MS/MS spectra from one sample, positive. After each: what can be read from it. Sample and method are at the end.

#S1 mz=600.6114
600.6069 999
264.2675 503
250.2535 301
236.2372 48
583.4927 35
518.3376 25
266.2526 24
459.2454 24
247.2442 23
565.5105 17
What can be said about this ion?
Likely the lipid Cer 41:1;O2 (C41H81NO3, [M+H-2H2O]+). Estimated probability 0.79. Retention time: 8.7 min.
Peak formulas, by exact mass: 236.2372 = C16H30N+ | 250.2535 = C17H32N+ | 264.2675 = C18H34N+ | 600.6069 = C41H78NO+ precursor

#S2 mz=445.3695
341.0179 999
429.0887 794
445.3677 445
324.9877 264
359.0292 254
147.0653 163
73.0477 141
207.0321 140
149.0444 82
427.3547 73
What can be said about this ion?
Likely siloxane background ion. Estimated probability 0.95. Retention time: 9.1 min.

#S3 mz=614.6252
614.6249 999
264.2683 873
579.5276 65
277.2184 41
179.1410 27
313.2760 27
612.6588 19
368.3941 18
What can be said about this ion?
Tentative composition C42H80NO+. This ion alone may not settle the call. Estimated probability 0.83. Retention time: 9.0 min.
Peak formulas, by exact mass: 264.2683 = C18H34N+ | 614.6249 = C42H80NO+ precursor

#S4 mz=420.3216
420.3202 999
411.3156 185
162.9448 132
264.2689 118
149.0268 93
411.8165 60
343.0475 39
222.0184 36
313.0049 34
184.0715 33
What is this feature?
Unknown. Retention time: 8.1 min.

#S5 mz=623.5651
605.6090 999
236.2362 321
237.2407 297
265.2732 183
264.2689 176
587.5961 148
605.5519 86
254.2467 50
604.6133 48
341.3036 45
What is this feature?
Ion formula C39H75O5+; adduct and structure open. Much of the strong signal is not assigned to this ion. Retention time: 8.5 min.

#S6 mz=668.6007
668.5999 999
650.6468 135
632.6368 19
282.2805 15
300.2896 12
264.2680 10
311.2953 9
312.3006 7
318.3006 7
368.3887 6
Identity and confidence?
Ion formula C42H79NNaO3+; adduct and structure open. This ion alone may not settle the call. Retention time: 8.2 min.

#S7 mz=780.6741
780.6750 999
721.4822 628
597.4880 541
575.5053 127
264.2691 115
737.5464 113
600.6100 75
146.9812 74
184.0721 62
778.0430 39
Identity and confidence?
Ion formula C47H90NO7+; adduct and structure open. This scan alone may not settle the call. Retention time: 8.2 min.

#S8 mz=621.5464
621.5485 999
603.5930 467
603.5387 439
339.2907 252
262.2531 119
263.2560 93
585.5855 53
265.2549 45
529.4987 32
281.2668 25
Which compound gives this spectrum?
Tentative composition C39H73O5+. Retention time: 8.1 min.

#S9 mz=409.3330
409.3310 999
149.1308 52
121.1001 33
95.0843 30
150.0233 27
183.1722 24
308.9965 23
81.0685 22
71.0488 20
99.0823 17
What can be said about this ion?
Tentative composition C25H45O4+. This scan alone may not settle the call. Estimated probability 0.73. Retention time: 8.9 min.
Peak formulas, by exact mass: 71.0488 = C4H7O+ | 81.0685 = C6H9+ | 95.0843 = C7H11+ | 121.1001 = C9H13+ | 149.1308 = C11H17+ | 183.1722 = C12H23O+ | 409.3310 = C25H45O4+ precursor
Candidates for C25H44O4 [M+H]+, with the chance of each: CC(=CCCC(C)=CCOC1CCCCO1)CCC=C(C)CCC(O)C(C)(C)O: 0.08 | CCCCCCCCC=CCCCCCCCC(=O)OC1(C2(O)CCC2O)CC1: 0.03 | something else: 0.89

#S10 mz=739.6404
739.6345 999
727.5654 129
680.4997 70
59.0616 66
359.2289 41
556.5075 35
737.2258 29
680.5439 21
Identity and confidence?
Tentative composition C47H83N2O4+. This ion alone may not settle the call. Retention time: 8.8 min.

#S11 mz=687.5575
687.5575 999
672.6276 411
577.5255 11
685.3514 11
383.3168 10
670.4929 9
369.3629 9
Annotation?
Ion formula C41H76NaO6+; adduct and structure open. This ion alone may not settle the call. Retention time: 8.9 min.

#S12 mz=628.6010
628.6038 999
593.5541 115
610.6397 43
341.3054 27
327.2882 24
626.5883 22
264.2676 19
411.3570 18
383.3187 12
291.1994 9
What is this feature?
Ion formula C40H79NNaO2+; adduct and structure open. This ion alone may not settle the call. Retention time: 8.6 min.

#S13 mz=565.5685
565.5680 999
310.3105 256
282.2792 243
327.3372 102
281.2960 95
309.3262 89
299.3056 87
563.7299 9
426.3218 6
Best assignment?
[M+H]+ of C36H72N2O2; a weak lead is N-[2-(hexadecanoylamino)ethyl]octadecanamide, CCCCCCCCCCCCCCCCCC(=O)NCCNC(=O)CCCCCCCCCCCCCCC or something close to it. Likely class: Fatty Acyls. Estimated probability 0.58. Retention time: 7.7 min.
Peak formulas, by exact mass: 281.2960 = C18H37N2+ | 282.2792 = C18H36NO+ | 299.3056 = C18H39N2O+ | 309.3262 = C20H41N2+ | 310.3105 = C20H40NO+ | 327.3372 = C20H43N2O+ | 565.5680 = C36H73N2O2+ precursor
Candidates for C36H72N2O2 [M+H]+, with the chance of each: N-[2-(hexadecanoylamino)ethyl]octadecanamide, CCCCCCCCCCCCCCCCCC(=O)NCCNC(=O)CCCCCCCCCCCCCCC: 0.58 | something else: 0.42

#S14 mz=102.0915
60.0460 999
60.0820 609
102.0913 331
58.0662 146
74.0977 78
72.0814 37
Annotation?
Tentative composition C5H12NO+. Retention time: 7.6 min.

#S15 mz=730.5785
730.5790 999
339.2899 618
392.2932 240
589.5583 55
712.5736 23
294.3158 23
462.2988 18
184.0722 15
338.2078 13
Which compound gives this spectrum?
A weak lead: PE O-36:2, C41H80NO7P, [M+H]+. Estimated probability 0.54. Retention time: 7.8 min.
Peak formulas, by exact mass: 339.2899 = C21H39O3+ | 589.5583 = C39H73O3+ | 730.5790 = C41H81NO7P+ precursor

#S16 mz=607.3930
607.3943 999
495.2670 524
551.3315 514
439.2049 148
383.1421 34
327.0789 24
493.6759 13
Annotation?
Ion C38H56O4P+, likely [M+H]+ of C38H55O4P; structure open. Estimated probability 0.86. Retention time: 7.6 min.
Peak formulas, by exact mass: 383.1421 = C22H24O4P+ | 439.2049 = C26H32O4P+ | 495.2670 = C30H40O4P+ | 551.3315 = C34H48O4P+ | 607.3943 = C38H56O4P+ precursor
Candidates for C38H55O4P [M+H]+, with the chance of each: CC(C)(C)c1ccc(OP(=O)(Oc2ccc(C(C)(C)C)cc2C(C)(C)C)Oc2ccc(C(C)(C)C)cc2C(C)(C)C)cc1 (in silico): 0.16 | (2-tert-butylphenyl) bis(2,4-ditert-butylphenyl) phosphate, CC(C)(C)c1ccc(OP(=O)(Oc2ccccc2C(C)(C)C)Oc2ccc(C(C)(C)C)cc2C(C)(C)C)c(C(C)(C)C)c1: 0.04 | something else: 0.80

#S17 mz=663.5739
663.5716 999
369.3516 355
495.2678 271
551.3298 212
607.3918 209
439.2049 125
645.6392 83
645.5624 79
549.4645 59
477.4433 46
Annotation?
Ion C45H75O3+, likely [M+H]+ of C45H74O3; structure open. Retention time: 8.5 min.

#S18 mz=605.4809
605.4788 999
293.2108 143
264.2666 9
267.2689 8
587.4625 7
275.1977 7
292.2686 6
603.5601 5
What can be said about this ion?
Tentative composition C37H65O6+. Estimated probability 0.75. Retention time: 8.7 min.
Peak formulas, by exact mass: 267.2689 = C18H35O+ | 275.1977 = C18H27O2+ | 293.2108 = C18H29O3+ | 587.4625 = C37H63O5+ | 605.4788 = C37H65O6+ precursor

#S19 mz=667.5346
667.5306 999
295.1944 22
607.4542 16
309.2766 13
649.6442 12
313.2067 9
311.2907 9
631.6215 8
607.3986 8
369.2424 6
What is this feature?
Tentative composition C41H72NaO5+. This scan alone may not settle the call. Retention time: 7.9 min.

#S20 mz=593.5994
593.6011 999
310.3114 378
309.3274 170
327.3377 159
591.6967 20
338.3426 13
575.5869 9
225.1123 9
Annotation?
Likely CCCCCCCCCCCCCCCCCC(=O)NCCNC(=O)CCCCCCCCCCCCCCCCC or a close isomer (C38H76N2O2, [M+H]+). Likely class: Fatty Acyls. Estimated probability 0.74. Retention time: 8.2 min.
Peak formulas, by exact mass: 309.3274 = C20H41N2+ | 310.3114 = C20H40NO+ | 327.3377 = C20H43N2O+ | 593.6011 = C38H77N2O2+ precursor
Candidates for C38H76N2O2 [M+H]+, with the chance of each: CCCCCCCCCCCCCCCCCC(=O)NCCNC(=O)CCCCCCCCCCCCCCCCC: 0.74 | something else: 0.26

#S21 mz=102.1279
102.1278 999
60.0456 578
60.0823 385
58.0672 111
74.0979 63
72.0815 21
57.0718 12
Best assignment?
Tentative composition C6H16N+. Retention time: 7.9 min.

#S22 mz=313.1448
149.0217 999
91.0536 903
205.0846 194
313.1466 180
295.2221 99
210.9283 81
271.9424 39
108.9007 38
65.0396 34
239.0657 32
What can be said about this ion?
Likely Benzyl butyl phthalate, CCCCOC(=O)c1ccccc1C(=O)OCc1ccccc1 or a close isomer (C19H20O4, [M+H]+). Estimated probability 0.81. Retention time: 8.8 min.
Peak formulas, by exact mass: 91.0536 = C7H7+ | 149.0217 = C8H5O3+ | 205.0846 = C12H13O3+
Candidates for C19H20O4 [M+H]+, with the chance of each: Benzyl butyl phthalate, CCCCOC(=O)c1ccccc1C(=O)OCc1ccccc1: 0.45 | something else: 0.55

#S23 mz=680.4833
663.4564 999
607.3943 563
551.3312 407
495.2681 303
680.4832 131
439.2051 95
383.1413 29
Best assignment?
[M+NH4]+ of C42H63O4P, probably Tris(2,4-di-tert-butylphenyl)phosphate, CC(C)(C)c1ccc(OP(=O)(Oc2ccc(C(C)(C)C)cc2C(C)(C)C)Oc2ccc(C(C)(C)C)cc2C(C)(C)C)c(C(C)(C)C)c1. Likely class: Organic phosphoric acids and derivatives. Estimated probability 0.73. Retention time: 7.6 min.
Peak formulas, by exact mass: 439.2051 = C26H32O4P+ | 495.2681 = C30H40O4P+ | 551.3312 = C34H48O4P+ | 607.3943 = C38H56O4P+ | 663.4564 = C42H64O4P+ | 680.4832 = C42H67NO4P+ precursor
Candidates for C42H63O4P [M+NH4]+, with the chance of each: Tris(2,4-di-tert-butylphenyl)phosphate, CC(C)(C)c1ccc(OP(=O)(Oc2ccc(C(C)(C)C)cc2C(C)(C)C)Oc2ccc(C(C)(C)C)cc2C(C)(C)C)c(C(C)(C)C)c1: 0.73 | tris(3,5-ditert-butylphenyl) phosphate, CC(C)(C)c1cc(OP(=O)(Oc2cc(C(C)(C)C)cc(C(C)(C)C)c2)Oc2cc(C(C)(C)C)cc(C(C)(C)C)c2)cc(C(C)(C)C)c1: 0.04 | something else: 0.23

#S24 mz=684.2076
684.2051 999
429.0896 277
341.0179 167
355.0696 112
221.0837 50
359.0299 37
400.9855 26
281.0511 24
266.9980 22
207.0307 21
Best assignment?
Likely siloxane background ion. Estimated probability 0.95. Retention time: 8.1 min.

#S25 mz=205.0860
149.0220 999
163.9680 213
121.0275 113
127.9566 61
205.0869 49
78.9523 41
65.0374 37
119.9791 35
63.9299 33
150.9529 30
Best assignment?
[M+H-H2O]+ of C12H14O4; a weak lead is Monobutyl phthalate, CCCCOC(=O)c1ccccc1C(=O)O or something close to it. Likely class: Benzene and substituted derivatives. Estimated probability 0.53. Retention time: 8.8 min.
Peak formulas, by exact mass: 121.0275 = C7H5O2+ | 149.0220 = C8H5O3+ | 205.0869 = C12H13O3+ precursor
Candidates for C12H14O4 [M+H-H2O]+, with the chance of each: Monobutyl phthalate, CCCCOC(=O)c1ccccc1C(=O)O: 0.40 | something else: 0.60

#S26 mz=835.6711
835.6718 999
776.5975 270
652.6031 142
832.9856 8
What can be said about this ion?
Likely the lipid SM 42:2;O2 (C47H93N2O6P, [M+Na]+). Estimated probability 0.81. Retention time: 7.8 min.
Peak formulas, by exact mass: 776.5975 = C44H84NNaO6P+ | 835.6718 = C47H93N2NaO6P+ precursor

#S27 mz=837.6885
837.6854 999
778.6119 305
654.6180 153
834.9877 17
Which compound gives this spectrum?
Likely the lipid SM 42:1;O2 (C47H95N2O6P, [M+Na]+). Estimated probability 0.84. Retention time: 8.3 min.
Peak formulas, by exact mass: 778.6119 = C44H86NNaO6P+ | 837.6854 = C47H95N2NaO6P+ precursor

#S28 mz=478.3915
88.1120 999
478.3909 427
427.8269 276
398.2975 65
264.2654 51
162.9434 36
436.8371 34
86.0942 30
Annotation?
Tentative composition C29H52NO4+. This scan alone may not settle the call. Estimated probability 0.86. Retention time: 8.5 min.
Peak formulas, by exact mass: 88.1120 = C5H14N+ | 478.3909 = C29H52NO4+ precursor

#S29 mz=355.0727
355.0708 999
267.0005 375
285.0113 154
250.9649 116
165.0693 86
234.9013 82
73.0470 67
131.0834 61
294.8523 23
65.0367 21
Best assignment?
Likely siloxane background ion. Estimated probability 0.95. Retention time: 8.9 min.

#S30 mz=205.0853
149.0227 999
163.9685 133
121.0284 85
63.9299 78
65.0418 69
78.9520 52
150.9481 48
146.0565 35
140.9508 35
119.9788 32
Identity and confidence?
Likely Monobutyl phthalate, CCCCOC(=O)c1ccccc1C(=O)O or a close isomer (C12H14O4, [M+H-H2O]+). Likely class: Benzene and substituted derivatives. Estimated probability 0.81. Retention time: 7.6 min.
Peak formulas, by exact mass: 121.0284 = C7H5O2+ | 149.0227 = C8H5O3+
Candidates for C12H14O4 [M+H-H2O]+, with the chance of each: Monobutyl phthalate, CCCCOC(=O)c1ccccc1C(=O)O: 0.38 | something else: 0.62

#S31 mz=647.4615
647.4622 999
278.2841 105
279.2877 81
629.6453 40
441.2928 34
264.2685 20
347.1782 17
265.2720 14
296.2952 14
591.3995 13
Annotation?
Tentative composition C42H64O3P+. Retention time: 9.0 min.

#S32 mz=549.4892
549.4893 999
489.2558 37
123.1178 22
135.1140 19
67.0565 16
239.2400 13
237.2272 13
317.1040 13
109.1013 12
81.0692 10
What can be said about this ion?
Tentative composition C35H65O4+. Retention time: 8.6 min.

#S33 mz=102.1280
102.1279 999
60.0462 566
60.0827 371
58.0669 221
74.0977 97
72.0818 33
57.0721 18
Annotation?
Tentative composition C6H16N+. Much of the strong signal is not assigned to this ion. Retention time: 9.1 min.

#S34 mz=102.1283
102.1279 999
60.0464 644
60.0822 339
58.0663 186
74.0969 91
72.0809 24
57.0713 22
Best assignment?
Tentative composition C6H16N+. Retention time: 8.7 min.

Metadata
Method: QTOF positive mode
Run type: pooled QC
Title: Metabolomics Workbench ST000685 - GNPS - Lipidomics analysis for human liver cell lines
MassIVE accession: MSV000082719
